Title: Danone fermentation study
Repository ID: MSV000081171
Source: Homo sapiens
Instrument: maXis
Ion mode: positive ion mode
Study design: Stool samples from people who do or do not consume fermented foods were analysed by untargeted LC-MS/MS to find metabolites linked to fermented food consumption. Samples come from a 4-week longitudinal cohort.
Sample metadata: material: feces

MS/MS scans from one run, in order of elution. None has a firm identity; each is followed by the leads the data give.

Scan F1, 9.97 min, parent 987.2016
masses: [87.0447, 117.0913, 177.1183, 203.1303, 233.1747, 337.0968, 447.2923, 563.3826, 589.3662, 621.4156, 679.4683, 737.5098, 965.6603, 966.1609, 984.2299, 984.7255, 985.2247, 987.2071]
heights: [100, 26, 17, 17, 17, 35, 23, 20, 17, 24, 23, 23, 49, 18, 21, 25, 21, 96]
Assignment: Small ions: 117.0913 C6H13O2+, 87.0447 C4H7O2+. Formula: undetermined. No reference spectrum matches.

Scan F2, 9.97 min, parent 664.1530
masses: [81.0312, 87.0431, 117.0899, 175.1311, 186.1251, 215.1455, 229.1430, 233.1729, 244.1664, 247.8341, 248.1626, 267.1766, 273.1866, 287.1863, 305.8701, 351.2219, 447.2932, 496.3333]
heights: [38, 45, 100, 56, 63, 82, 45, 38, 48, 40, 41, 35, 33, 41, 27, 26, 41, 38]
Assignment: Small ions: 87.0431 C4H7O2+. Formula: undetermined. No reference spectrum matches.

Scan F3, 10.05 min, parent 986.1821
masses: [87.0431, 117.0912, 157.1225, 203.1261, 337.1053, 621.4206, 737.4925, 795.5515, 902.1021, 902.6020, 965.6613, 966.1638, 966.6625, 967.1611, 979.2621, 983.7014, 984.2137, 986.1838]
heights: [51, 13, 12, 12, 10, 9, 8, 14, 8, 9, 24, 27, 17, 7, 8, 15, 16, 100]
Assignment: Small ions: 157.1225 C9H17O2+, 117.0912 C6H13O2+, 87.0431 C4H7O2+. Formula: undetermined. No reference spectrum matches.

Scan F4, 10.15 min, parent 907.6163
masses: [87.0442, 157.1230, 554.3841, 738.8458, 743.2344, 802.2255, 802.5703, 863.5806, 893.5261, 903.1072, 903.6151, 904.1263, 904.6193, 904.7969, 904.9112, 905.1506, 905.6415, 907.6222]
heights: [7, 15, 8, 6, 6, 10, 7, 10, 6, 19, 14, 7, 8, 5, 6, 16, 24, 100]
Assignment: Small ions: 157.1230 C9H17O2+, 87.0442 C4H7O2+. Formula: undetermined. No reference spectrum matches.

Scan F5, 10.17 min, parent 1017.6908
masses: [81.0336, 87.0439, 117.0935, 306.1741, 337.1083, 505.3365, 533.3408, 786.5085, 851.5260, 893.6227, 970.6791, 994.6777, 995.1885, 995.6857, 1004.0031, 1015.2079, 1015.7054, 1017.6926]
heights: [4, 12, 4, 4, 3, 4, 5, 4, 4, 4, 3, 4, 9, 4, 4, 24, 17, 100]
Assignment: Small ions: 87.0439 C4H7O2+, 81.0336 C5H5O+. Formula: undetermined. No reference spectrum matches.

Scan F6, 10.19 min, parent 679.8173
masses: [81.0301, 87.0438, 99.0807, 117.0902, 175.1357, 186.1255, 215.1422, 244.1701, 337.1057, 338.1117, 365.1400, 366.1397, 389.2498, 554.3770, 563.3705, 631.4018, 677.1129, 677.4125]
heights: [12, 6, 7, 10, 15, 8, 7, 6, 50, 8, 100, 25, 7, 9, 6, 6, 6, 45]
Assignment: Small ions: 99.0807 C6H11O+, 87.0438 C4H7O2+. Formula: undetermined. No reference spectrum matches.

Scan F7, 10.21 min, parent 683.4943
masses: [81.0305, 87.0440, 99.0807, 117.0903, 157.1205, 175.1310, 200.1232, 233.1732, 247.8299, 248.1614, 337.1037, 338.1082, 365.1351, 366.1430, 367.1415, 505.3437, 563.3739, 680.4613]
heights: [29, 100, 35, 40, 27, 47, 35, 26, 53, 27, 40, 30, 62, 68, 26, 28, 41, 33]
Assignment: Small ions: 99.0807 C6H11O+, 87.0440 C4H7O2+. Formula: undetermined. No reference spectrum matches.

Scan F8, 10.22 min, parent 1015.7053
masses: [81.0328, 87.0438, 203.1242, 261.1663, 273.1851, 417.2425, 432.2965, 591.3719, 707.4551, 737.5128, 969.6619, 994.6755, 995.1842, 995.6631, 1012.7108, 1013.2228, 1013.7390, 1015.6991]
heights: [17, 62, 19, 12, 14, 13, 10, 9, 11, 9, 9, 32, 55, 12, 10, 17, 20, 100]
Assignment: Neutral losses: C2H6O to 969.6619. Small ions: 87.0438 C4H7O2+. Formula: undetermined. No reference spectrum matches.

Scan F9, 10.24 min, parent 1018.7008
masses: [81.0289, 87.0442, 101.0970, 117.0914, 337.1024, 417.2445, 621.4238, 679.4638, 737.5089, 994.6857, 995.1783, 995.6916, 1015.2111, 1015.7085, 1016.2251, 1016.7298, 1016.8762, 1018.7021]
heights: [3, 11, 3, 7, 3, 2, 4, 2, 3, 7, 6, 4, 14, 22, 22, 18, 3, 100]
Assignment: Small ions: 117.0914 C6H13O2+, 87.0442 C4H7O2+. Formula: undetermined. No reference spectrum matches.

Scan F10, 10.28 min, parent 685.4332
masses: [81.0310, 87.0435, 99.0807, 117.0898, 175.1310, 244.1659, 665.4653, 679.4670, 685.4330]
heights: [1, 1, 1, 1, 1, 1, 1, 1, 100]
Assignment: Tentative composition C42H63NaO4P+. Another ion of the same compound would help confirm this.

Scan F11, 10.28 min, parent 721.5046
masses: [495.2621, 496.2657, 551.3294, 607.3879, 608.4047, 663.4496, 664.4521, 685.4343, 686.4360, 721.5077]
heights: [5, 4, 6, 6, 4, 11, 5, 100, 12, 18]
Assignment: Tentative composition C44H70N2O4P+. Another ion of the same compound would help confirm this. Some main peaks are unassigned, so the spectrum may be mixed.

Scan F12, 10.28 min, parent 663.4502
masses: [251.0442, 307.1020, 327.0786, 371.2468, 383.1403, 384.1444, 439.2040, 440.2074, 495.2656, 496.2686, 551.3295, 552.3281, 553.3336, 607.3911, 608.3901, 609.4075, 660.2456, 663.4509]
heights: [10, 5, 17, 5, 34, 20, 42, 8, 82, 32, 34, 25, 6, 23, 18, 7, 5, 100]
annotation: [null, null, null, null, "C22H24O4P+", null, "C26H32O4P+", null, "C30H40O4P+", null, "C34H48O4P+", null, null, "C38H56O4P+ (C4H8 lost)", null, "C38H58O4P+ (C4H6 lost)", null, "C42H64O4P+ precursor"]
Assignment: [M+H]+ of C42H63O4P, probably Tris(2,4-di-tert-butylphenyl)phosphate, CC(C)(C)c1ccc(OP(=O)(Oc2ccc(C(C)(C)C)cc2C(C)(C)C)Oc2ccc(C(C)(C)C)cc2C(C)(C)C)c(C(C)(C)C)c1. Likely class: Organic phosphoric acids and derivatives.
Structure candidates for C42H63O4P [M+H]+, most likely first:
- 0.81 Tris(2,4-di-tert-butylphenyl)phosphate, CC(C)(C)c1ccc(OP(=O)(Oc2ccc(C(C)(C)C)cc2C(C)(C)C)Oc2ccc(C(C)(C)C)cc2C(C)(C)C)c(C(C)(C)C)c1
- 0.19 other

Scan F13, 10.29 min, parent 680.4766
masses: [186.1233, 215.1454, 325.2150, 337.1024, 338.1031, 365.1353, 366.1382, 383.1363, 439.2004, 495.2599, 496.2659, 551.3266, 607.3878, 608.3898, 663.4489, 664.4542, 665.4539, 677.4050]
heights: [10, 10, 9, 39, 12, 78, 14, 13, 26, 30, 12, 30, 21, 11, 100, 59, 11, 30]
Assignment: Tentative composition C42H67NO4P+. A better scan would help confirm this.

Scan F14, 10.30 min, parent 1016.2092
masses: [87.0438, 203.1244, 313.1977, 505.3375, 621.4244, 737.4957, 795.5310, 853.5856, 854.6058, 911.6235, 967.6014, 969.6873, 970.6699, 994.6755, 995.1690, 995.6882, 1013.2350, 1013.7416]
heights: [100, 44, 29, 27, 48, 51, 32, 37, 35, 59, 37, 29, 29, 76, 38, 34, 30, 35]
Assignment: Small ions: 87.0438 C4H7O2+. Formula: undetermined. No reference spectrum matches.

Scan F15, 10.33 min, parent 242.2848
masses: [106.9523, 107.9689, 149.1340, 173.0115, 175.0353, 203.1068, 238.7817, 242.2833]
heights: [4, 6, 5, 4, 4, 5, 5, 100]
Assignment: Tentative composition C16H36N+.

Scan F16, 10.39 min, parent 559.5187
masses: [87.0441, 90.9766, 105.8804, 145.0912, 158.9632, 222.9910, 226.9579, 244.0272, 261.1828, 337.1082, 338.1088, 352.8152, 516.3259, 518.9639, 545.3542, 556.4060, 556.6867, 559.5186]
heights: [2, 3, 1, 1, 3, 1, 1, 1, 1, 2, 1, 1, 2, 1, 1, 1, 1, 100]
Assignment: Composition C34H68N2NaO2+; not identified further. Another ion of the same compound would help confirm this.

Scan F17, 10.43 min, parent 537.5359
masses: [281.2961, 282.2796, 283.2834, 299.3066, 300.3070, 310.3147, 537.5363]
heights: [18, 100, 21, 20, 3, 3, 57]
annotation: ["C18H37N2+", "C18H36NO+", null, "C18H39N2O+", null, null, "C34H69N2O2+ precursor"]
Assignment: Tentatively N-[2-(hexadecanoylamino)ethyl]hexadecanamide, CCCCCCCCCCCCCCCC(=O)NCCNC(=O)CCCCCCCCCCCCCCC or a related isomer (C34H68N2O2, [M+H]+). Likely class: Fatty Acyls.
Structure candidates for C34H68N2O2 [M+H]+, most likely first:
- 0.68 N-[2-(hexadecanoylamino)ethyl]hexadecanamide, CCCCCCCCCCCCCCCC(=O)NCCNC(=O)CCCCCCCCCCCCCCC
- 0.32 other

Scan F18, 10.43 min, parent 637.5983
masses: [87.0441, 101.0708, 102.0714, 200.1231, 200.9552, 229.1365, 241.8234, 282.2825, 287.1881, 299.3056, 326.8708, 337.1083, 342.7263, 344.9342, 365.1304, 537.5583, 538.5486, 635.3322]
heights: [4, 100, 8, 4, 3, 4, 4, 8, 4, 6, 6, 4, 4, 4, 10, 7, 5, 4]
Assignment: Reads as inorganic or metal-containing ion. A better scan would help confirm this.

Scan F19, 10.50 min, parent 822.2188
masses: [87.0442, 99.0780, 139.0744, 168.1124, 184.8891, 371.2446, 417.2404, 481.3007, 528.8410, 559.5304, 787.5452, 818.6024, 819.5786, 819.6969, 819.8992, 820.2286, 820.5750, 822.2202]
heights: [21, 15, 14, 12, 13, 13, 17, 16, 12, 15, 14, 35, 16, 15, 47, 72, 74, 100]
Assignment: Small ions: 168.1124 C8H14N3O+, 87.0442 C4H7O2+. Formula: undetermined. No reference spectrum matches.

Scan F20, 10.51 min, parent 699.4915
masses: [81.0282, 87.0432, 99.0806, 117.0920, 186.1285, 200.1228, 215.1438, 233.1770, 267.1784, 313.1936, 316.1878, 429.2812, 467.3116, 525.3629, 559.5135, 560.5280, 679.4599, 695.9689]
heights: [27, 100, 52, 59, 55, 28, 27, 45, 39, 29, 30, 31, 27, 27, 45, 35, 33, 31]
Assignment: Small ions: 99.0806 C6H11O+, 87.0432 C4H7O2+. Formula: undetermined. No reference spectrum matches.

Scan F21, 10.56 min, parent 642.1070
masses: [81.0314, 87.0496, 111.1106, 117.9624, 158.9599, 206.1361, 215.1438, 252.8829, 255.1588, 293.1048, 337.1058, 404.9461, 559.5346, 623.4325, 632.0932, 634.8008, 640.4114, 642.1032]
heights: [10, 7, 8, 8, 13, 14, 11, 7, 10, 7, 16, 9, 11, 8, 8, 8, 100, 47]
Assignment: Formula: undetermined. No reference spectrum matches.

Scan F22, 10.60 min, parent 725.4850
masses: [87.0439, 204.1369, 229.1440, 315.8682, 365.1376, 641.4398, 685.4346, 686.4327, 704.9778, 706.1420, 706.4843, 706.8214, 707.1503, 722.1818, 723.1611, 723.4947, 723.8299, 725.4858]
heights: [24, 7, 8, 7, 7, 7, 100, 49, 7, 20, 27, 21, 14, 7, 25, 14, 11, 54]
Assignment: Tentative composition C40H69O11+.

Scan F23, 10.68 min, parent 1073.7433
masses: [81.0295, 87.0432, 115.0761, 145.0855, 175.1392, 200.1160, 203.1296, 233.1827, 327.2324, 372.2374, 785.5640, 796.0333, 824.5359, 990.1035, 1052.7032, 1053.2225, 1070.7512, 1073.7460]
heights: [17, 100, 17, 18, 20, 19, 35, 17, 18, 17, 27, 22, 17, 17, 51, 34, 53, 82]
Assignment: Small ions: 115.0761 C6H11O2+, 87.0432 C4H7O2+. Formula: undetermined. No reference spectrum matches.

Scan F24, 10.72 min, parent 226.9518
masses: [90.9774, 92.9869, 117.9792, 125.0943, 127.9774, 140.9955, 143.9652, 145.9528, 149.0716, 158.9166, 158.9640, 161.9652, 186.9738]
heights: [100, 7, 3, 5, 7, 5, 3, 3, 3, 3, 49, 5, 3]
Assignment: Probably not a sample metabolite as such: salt cluster ion, C3HO4F3Na3+.

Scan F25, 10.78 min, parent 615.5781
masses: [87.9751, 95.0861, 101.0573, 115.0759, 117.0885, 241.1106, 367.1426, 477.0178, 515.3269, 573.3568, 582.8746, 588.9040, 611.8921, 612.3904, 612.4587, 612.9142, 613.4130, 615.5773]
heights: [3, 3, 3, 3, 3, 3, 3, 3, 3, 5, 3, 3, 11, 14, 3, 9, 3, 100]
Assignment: Tentative composition C38H76N2NaO2+. Another ion of the same compound would help confirm this.
